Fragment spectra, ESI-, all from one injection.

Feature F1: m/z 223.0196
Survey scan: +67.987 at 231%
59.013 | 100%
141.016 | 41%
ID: Probably not a sample metabolite as such: salt cluster ion, C6H9O6Na2-. A better scan would help confirm this. Estimated probability 0.95. Observed at 0.5 min. Energy setting: 40.

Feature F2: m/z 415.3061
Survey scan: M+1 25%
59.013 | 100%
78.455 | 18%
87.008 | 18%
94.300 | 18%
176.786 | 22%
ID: Ion formula probably C23H43O6-. A better scan would help confirm this. Observed at 0.5 min. Energy setting: 40.

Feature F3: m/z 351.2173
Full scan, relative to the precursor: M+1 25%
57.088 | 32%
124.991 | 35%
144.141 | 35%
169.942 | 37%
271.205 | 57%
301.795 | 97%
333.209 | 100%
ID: The ion is C20H31O5-. A better scan would help confirm this. Much of the strong signal is not assigned to this ion. Observed at 0.5 min. Energy setting: 40.

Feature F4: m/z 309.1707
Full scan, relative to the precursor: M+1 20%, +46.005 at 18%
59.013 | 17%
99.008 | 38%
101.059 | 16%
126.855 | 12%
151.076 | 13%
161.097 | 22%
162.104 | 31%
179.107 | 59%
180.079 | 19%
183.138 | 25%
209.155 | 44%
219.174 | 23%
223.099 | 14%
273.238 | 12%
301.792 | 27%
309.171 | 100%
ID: The ion is C17H25O5-. A better scan would help confirm this. Estimated probability 0.91. Observed at 0.5 min. Energy setting: 40.
Assigned peaks: 99.008 = C4H3O3- | 151.076 = C9H11O2- | 161.097 = C11H13O- | 179.107 = C11H15O2- | 180.079 = C10H12O3-• | 183.138 = C11H19O2- | 209.155 = C13H21O2- | 219.174 = C15H23O- (loss of C2H2O4) | 309.171 = C17H25O5- precursor

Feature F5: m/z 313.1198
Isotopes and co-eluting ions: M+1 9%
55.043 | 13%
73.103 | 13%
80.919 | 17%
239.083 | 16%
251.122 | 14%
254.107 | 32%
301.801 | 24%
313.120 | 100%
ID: Ion formula probably C17H17N2O4-. A better scan would help confirm this. Observed at 0.5 min. Energy setting: 40.

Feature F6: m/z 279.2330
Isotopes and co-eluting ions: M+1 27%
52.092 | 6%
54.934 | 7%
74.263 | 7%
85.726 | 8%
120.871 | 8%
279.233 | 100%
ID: Ion formula probably C18H31O2-. A better scan would help confirm this. Observed at 0.5 min. Energy setting: 40.

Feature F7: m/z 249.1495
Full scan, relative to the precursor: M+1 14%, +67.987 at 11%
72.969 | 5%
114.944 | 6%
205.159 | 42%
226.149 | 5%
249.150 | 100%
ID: The ion is C15H21O3-. A better scan would help confirm this. Estimated probability 0.96. Observed at 0.6 min. Energy setting: 40.
Assigned peaks: 205.159 = C14H21O- (loss of CO2) | 249.150 = C15H21O3- precursor

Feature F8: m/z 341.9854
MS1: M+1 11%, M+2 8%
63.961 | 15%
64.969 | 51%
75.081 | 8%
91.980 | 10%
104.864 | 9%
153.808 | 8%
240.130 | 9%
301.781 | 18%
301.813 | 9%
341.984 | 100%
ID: Likely inorganic or metal-containing ion. Estimated probability 0.80. Observed at 0.6 min. Energy setting: 40.

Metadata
Source: Homo sapiens
Instrument: Thermo Q Exactive HF hybrid Orbitrap
This injection: treatment: mock infection (DMEM only); time: 4 days; strain: A549; material: A549 cells
Study: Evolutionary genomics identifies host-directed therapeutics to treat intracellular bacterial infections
